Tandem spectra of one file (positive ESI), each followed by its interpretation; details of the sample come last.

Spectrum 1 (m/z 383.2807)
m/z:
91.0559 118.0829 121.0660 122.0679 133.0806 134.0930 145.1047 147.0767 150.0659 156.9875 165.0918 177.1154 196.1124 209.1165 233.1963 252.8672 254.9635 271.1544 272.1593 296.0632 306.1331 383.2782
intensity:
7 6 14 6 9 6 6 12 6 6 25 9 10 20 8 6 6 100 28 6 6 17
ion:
- - [C8H9O+] - - - - - - - [C10H13O2+] - - [C12H17O3+] - - - [C14H23O5+] - - - [C22H39O5+ (precursor)]
Result: Ion formula probably C22H39O5+. RT 345 s.

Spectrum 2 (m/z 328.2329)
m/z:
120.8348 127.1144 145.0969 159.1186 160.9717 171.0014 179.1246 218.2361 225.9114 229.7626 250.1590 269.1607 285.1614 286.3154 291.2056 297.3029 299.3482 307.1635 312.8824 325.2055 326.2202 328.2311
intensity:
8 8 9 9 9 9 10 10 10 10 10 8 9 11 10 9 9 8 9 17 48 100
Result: Ion formula probably C14H34NO7+. The call may need more than this one scan. RT 457 s.

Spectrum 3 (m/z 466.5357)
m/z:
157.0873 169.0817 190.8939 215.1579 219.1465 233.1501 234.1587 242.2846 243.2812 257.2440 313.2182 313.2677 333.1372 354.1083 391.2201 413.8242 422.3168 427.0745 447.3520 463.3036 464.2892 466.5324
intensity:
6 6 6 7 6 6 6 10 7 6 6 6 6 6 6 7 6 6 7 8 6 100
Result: Ion formula probably C32H68N+. RT 530 s.

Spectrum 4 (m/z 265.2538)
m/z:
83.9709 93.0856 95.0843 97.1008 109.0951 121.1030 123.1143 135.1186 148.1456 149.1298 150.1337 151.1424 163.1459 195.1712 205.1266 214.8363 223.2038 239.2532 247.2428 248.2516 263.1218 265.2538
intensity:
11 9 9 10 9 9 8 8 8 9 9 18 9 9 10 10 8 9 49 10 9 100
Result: Ion formula probably C18H33O+. RT 534 s.

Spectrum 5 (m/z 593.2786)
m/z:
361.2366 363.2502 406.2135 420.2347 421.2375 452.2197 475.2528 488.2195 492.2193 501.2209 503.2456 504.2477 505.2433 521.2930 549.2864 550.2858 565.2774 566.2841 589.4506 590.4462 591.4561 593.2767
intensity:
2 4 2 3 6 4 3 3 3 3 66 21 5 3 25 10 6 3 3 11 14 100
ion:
- - - [C30H30NO+] - - [C31H31N4O+] - - [C33H29N2O3+] [C32H31N4O2+] - - [C33H37N4O2+] [C34H37N4O3+] - [C34H37N4O4+] - - - - [C35H37N4O5+ (precursor)]
Result: Ion formula probably C35H37N4O5+. RT 626 s.
Candidates for C35H36N4O5 [M+H]+, with the chance of each: C=Cc1c(C)c2cc3nc(c4c5[nH]c(cc6nc(cc1[nH]2)C(C)=C6CC)c(C)c5C(=O)OC4=O)C(CCC(=O)OCC)C3C (in silico) 0.10; none of these 0.90

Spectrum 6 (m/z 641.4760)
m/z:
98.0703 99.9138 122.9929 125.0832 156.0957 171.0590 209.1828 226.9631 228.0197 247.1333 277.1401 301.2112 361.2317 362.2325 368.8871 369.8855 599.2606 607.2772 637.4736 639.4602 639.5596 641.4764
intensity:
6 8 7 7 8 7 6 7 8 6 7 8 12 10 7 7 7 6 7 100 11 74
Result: Ion formula probably C40H65O6+. RT 644 s.

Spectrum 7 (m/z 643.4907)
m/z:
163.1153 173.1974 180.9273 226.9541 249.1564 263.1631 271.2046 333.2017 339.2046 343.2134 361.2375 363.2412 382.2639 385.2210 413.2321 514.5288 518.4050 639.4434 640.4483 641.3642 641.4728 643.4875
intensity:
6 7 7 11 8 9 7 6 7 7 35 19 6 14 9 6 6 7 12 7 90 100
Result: Ion formula probably C38H68NaO6+. RT 668 s.

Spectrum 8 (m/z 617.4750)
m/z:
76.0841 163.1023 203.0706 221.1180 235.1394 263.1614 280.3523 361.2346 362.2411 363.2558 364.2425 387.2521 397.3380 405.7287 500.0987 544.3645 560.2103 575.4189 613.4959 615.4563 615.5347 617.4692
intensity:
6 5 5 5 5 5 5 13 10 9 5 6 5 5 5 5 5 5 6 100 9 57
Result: Ion formula probably C36H66NaO6+. RT 714 s.

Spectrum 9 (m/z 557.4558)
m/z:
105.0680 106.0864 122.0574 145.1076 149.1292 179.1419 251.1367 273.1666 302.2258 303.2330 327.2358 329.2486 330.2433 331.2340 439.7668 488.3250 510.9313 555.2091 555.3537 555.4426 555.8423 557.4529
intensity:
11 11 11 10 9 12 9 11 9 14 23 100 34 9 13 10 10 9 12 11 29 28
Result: Ion formula probably C36H61O4+. RT 723 s.

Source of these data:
Organism: Cyanobacteria
Instrument: maXis
Method: maXis instrument
Title: Cyanobacterial collection Plate31
MassIVE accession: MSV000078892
